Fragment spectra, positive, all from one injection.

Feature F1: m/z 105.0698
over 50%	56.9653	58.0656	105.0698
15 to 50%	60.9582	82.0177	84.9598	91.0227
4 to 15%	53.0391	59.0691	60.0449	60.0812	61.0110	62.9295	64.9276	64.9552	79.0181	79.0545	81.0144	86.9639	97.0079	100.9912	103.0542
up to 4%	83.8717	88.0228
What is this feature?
Best ion formula, uncertain: C8H9+. Possibly formed in the source. Much of the strong signal is not assigned to this ion. Observed at 52 s.

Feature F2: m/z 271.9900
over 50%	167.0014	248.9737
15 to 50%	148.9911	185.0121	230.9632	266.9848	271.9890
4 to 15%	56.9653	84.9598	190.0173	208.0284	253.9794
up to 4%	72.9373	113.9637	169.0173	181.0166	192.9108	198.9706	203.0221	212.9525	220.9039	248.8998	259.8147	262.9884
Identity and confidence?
Likely metal adduct ion. Estimated probability 0.60. Observed at 53 s.

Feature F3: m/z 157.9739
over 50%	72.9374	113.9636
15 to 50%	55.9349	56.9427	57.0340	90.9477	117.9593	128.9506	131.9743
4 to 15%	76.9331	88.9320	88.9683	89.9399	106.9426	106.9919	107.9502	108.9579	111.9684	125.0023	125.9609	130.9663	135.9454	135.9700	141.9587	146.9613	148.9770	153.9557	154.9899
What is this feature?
Likely inorganic or metal-containing ion. Estimated probability 0.80. Observed at 100 s.

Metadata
Organism: Mus musculus
Instrument: Q Exactive
Preparation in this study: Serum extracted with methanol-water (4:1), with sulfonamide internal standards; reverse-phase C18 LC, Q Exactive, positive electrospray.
Material: serum
Strain: C57BL/6N
Treatment: sleep deprivation
Extract: methanol-water (4:1)
Method: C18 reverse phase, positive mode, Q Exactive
Dataset: ONR Primary - plasma
Repository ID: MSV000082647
